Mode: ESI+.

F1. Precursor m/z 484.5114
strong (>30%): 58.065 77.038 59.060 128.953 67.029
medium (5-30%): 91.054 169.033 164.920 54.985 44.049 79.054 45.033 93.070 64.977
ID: By mass alone: 93.070 C7H9+, 91.054 C7H7+, 79.054 C6H7+, 77.038 C6H5+, 67.029 C3H3N2+, 59.060 C2H7N2+, 58.065 C3H8N+, 45.033 C2H5O+. Possible markers: 91.054 (benzyl or tropylium). It comes off at 159 s.

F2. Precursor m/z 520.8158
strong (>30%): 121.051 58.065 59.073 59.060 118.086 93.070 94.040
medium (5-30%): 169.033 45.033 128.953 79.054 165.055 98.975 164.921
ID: By mass alone: 118.086 C5H12NO2+, 94.040 C4H4N3+, 93.070 C7H9+, 79.054 C6H7+, 59.060 C2H7N2+, 58.065 C3H8N+, 45.033 C2H5O+. It comes off at 160 s.

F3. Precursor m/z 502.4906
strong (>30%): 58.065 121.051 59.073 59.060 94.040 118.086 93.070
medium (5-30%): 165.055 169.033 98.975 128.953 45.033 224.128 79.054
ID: By mass alone: 118.086 C5H12NO2+, 94.040 C4H4N3+, 93.070 C7H9+, 79.054 C6H7+, 59.060 C2H7N2+, 58.065 C3H8N+, 45.033 C2H5O+. It comes off at 163 s.

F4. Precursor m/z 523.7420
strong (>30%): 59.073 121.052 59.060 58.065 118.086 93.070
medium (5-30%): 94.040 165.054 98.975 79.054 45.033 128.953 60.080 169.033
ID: By mass alone: 118.086 C5H12NO2+, 94.040 C4H4N3+, 93.070 C7H9+, 79.054 C6H7+, 59.060 C2H7N2+, 58.065 C3H8N+, 45.033 C2H5O+. It comes off at 164 s.

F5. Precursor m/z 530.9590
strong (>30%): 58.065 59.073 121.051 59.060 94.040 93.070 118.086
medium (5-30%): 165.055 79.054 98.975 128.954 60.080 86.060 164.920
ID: By mass alone: 118.086 C5H12NO2+, 94.040 C4H4N3+, 93.070 C7H9+, 86.060 C4H8NO+, 79.054 C6H7+, 59.060 C2H7N2+, 58.065 C3H8N+. It comes off at 165 s.

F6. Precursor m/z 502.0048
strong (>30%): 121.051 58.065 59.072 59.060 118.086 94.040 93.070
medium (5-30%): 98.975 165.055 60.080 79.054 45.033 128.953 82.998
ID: By mass alone: 118.086 C5H12NO2+, 94.040 C4H4N3+, 93.070 C7H9+, 79.054 C6H7+, 59.060 C2H7N2+, 58.065 C3H8N+, 45.033 C2H5O+. It comes off at 166 s.

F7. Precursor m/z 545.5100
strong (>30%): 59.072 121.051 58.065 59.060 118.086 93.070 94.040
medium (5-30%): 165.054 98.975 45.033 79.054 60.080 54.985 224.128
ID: By mass alone: 118.086 C5H12NO2+, 94.040 C4H4N3+, 93.070 C7H9+, 79.054 C6H7+, 59.060 C2H7N2+, 58.065 C3H8N+, 45.033 C2H5O+. It comes off at 167 s.

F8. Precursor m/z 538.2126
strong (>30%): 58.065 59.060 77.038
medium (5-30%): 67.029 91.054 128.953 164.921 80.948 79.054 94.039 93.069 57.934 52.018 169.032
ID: By mass alone: 91.054 C7H7+, 79.054 C6H7+, 67.029 C3H3N2+, 59.060 C2H7N2+, 58.065 C3H8N+, 52.018 C3H2N+. Possible markers: 91.054 (benzyl or tropylium). It comes off at 167 s.

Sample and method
Organism listed for the study: Water
Preparation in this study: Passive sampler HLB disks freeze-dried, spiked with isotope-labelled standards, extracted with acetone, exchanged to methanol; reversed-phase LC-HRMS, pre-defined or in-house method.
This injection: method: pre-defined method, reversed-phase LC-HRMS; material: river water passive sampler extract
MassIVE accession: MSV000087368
